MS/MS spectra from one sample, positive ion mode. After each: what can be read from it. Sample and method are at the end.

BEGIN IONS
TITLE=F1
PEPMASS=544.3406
184.0729 100 C5H15NO4P+
185.0763 5
544.3417 36 precursor
END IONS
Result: Tentatively the lipid LPC 20:4 (C28H50NO7P, [M+H]+). tR 7.2 min.

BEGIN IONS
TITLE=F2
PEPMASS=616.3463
86.0591 5 C4H8NO+
142.0287 6
171.0013 4
176.9916 4
207.0045 8 C6H8O6P+
225.0135 7
243.0280 8 C13H7O5+
282.2793 4 C18H36NO+
286.0665 86 C12H14O8+•
287.0702 5
288.0730 4
313.2756 6
337.2674 4
473.1964 6
537.2996 4
598.3358 13 C27H53NO11P+ (H2O lost)
613.3985 4
614.4022 4
616.3442 100 precursor
END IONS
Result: Ion C27H55NO12P+, likely [M+H]+ of C27H54NO12P; structure open. tR 7.2 min.

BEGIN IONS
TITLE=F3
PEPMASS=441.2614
98.9848 22 H4O4P+
155.0097 100 C3H8O5P+
173.0199 24 C3H10O6P+
229.0467 44 C6H14O7P+
269.2471 13 C17H33O2+
367.2236 15 C17H36O6P+ (C3H6O2 lost)
439.3596 7
441.2605 58 precursor
END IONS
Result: Probably LPG O-14:1, C20H41O8P, as [M+H]+. tR 7.3 min.

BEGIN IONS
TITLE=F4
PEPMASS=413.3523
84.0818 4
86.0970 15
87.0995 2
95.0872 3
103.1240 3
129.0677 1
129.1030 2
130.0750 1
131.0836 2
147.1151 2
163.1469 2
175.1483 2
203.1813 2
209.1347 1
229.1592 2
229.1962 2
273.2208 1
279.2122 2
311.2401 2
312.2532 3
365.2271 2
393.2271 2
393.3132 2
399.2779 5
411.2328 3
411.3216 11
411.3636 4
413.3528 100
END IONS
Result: Fragments with one fitting formula: 86.0970 C5H12N+. tR 7.3 min.

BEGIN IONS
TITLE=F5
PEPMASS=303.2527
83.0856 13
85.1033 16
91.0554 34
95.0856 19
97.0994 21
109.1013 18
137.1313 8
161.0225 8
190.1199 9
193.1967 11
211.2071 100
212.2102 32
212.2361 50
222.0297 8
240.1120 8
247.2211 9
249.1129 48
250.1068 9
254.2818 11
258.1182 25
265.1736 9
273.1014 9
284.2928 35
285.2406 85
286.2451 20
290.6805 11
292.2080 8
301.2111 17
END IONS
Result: Composition C17H35O4+; not identified further. tR 7.3 min.

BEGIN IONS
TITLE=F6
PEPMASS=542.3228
86.0970 5 C5H12N+
104.1073 35 C5H14NO+
105.1103 2
125.0000 5
146.9825 9 C2H5NaO4P+
184.0733 29
337.2758 7 C24H35N+•
483.2482 54 C23H41NaO7P+ (C3H9N lost)
484.2516 12
502.3284 3 C26H49NO6P+ (HNaO lost)
539.3163 9
539.8166 6
540.3158 4
540.3589 2
542.3223 100 precursor
END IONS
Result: Probably LPC 18:2, C26H50NO7P, as [M+Na]+. tR 7.3 min.

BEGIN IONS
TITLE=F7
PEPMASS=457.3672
95.0854 8 C7H11+
109.1021 6
111.0808 6 C7H11O+
121.1019 8 C9H13+
135.1177 14
147.1167 5 C11H15+
149.1323 7 C11H17+
161.1316 8 C12H17+
163.1463 7
175.1471 7 C13H19+
177.1626 7 C13H21+
189.1657 6
193.1582 9 C13H21O+
195.1742 7 C13H23O+
203.1782 6 C15H23+
207.1727 7
219.1726 9
245.1889 5 C17H25O+
263.1993 13 C17H27O2+
313.2725 25 C19H37O3+
314.2765 22
365.2837 6
421.3451 18 C30H45O+ (2 H2O lost)
423.3233 9 C29H43O2+ (CH6O lost)
439.3563 29 C30H47O2+ (H2O lost)
440.3614 8
441.3357 10 C29H45O3+ (CH4 lost)
457.3667 100 precursor
END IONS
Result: Ion C30H49O3+, likely [M+H]+ of C30H48O3; structure open. tR 7.3 min.

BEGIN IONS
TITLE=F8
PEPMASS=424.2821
109.1036 2
119.0848 1 C9H11+
123.0476 2
155.0147 4
159.1141 2
189.1618 2
198.0501 2
252.2670 34 C17H34N+
253.2719 5
270.2795 11 C17H36NO+
271.2801 2
350.2459 4 C17H37NO4P+ (C3H6O2 lost)
351.2499 2
381.2370 3
406.2722 7 C20H41NO5P+ (H2O lost)
422.3304 3
424.2818 100 precursor
END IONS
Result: Tentative composition C20H43NO6P+. This scan alone may not settle the call. tR 7.4 min.

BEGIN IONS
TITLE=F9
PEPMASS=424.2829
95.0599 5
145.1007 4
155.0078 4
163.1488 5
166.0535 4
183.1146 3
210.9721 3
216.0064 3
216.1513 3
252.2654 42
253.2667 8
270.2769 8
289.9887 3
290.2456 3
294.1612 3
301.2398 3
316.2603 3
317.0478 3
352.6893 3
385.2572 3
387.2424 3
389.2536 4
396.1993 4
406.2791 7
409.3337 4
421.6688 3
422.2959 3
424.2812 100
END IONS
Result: Tentative composition C20H43NO6P+. This scan alone may not settle the call. tR 7.4 min.

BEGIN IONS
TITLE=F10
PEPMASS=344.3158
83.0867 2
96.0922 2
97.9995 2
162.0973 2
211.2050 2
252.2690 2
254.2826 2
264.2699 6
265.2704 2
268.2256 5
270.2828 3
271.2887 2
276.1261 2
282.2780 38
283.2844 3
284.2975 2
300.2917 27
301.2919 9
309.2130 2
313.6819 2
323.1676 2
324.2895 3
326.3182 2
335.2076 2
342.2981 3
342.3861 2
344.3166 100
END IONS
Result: Composition C20H42NO3+; not identified further. This scan alone may not settle the call. tR 7.4 min.

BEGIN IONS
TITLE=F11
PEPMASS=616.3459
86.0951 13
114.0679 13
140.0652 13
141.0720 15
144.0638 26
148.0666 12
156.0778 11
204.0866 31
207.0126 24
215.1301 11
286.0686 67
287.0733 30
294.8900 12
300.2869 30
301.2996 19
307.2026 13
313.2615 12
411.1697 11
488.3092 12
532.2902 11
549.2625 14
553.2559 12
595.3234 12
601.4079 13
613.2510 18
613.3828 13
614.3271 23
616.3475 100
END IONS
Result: Tentative composition C27H55NO12P+. This scan alone may not settle the call. tR 7.4 min.

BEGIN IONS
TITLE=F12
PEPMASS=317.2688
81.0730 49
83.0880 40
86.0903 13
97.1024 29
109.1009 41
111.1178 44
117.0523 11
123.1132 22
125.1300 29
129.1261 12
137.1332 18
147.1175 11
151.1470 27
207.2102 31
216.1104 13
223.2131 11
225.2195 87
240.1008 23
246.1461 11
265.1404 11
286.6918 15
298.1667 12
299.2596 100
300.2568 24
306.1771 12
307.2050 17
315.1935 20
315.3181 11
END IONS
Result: Composition C18H37O4+; not identified further. tR 7.4 min.

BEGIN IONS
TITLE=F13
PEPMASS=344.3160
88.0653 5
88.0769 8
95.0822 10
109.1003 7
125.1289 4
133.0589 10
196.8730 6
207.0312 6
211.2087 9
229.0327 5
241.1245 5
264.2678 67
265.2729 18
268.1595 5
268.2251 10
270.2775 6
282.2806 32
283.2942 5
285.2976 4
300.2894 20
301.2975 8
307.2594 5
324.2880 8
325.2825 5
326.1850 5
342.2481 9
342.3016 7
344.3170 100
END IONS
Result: Tentative composition C20H42NO3+. tR 7.4 min.

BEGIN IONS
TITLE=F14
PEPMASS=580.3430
76.0222 11 C2H6NS+
81.0718 4
95.0877 9
109.1007 7 C8H13+
116.0175 4
121.1046 8
123.1155 7
130.0505 5 C5H8NO3+
137.1331 6 C10H17+
144.0102 6 C5H6NO2S+
147.1147 4
149.1317 5 C11H17+
151.0762 4
161.1306 4
162.0243 25 C8H6N2S+•
179.0471 53
217.1947 5 C16H25+
233.0633 13 C13H13O2S+
291.0618 6 C13H11N2O6+
292.0643 4 C14H14NO4S+
308.0904 35
309.0888 4 C14H17N2O4S+
451.3019 15
496.3145 4 C29H42N3O4+ (CH8O2S lost)
542.9975 4
561.2977 6
565.3887 4
580.3431 100 precursor
END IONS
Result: Tentatively CC(C)=CCCC(C)=CCCC(C)=CCCC(C)=CCSCC(NC(=O)CCC(N)C(=O)O)C(=O)NCC(=O)O or a related isomer (C30H49N3O6S, [M+H]+). Class: Carboxylic acids and derivatives. tR 7.4 min.
Ranked candidates for C30H49N3O6S [M+H]+: CC(C)=CCCC(C)=CCCC(C)=CCCC(C)=CCSCC(NC(=O)CCC(N)C(=O)O)C(=O)NCC(=O)O: 0.62 | CC(C)=CCCC(C)=CCCC(C)=CCCC(C)=CCNC(CCC(=O)NC(CS)C(=O)NCC(=O)O)C(=O)O: 0.09 | not listed: 0.29

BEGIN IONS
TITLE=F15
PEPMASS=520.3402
86.0954 6 C5H12N+
104.1082 33
125.0007 7
146.9813 12
184.0739 93 C5H15NO4P+
185.0746 8
313.2718 6 C19H37O3+
314.2748 5
337.2742 4 C21H37O3+
459.2472 8
460.2560 4
502.3276 5 C26H49NO6P+ (H2O lost)
518.3223 45
518.3948 6
520.3401 100 precursor
END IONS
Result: Tentatively the lipid LPC 18:2 (C26H50NO7P, [M+H]+). This scan alone may not settle the call. tR 7.4 min.

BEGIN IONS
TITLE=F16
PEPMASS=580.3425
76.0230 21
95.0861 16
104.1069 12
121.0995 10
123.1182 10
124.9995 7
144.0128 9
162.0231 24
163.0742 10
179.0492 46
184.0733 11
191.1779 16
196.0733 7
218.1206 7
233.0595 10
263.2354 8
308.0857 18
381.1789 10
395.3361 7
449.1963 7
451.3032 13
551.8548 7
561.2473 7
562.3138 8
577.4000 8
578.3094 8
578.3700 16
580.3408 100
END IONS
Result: Tentative composition C30H50N3O6S+. This scan alone may not settle the call. tR 7.4 min.

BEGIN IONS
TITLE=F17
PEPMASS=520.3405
104.1073 23 C5H14NO+
125.0006 15
146.9809 18
184.0726 86 C5H15NO4P+
185.0787 8
231.0567 4
459.2545 10
462.6801 4
502.3366 4
517.3737 4
518.3205 20
520.3405 100 precursor
END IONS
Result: Tentatively the lipid LPC 18:2 (C26H50NO7P, [M+H]+). This scan alone may not settle the call. tR 7.4 min.

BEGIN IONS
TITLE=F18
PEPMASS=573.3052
155.0116 9
313.2734 100 C19H37O3+
314.2760 18
555.2925 21 C25H48O11P+ (H2O lost)
556.3002 5
END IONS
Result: Probably LPI 16:0, C25H49O12P, as [M+H]+. tR 7.5 min.

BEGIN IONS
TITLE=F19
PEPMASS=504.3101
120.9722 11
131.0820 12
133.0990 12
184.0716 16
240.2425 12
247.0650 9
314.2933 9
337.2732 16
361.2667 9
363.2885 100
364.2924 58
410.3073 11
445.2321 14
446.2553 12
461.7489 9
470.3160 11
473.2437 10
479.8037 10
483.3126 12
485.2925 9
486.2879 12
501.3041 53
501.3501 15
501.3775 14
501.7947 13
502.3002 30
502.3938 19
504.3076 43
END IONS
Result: Composition C25H47NO7P+; not identified further. This scan alone may not settle the call. tR 7.5 min.

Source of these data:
Organism or sample type: Mus musculus
Acquired on: maXis
Preparation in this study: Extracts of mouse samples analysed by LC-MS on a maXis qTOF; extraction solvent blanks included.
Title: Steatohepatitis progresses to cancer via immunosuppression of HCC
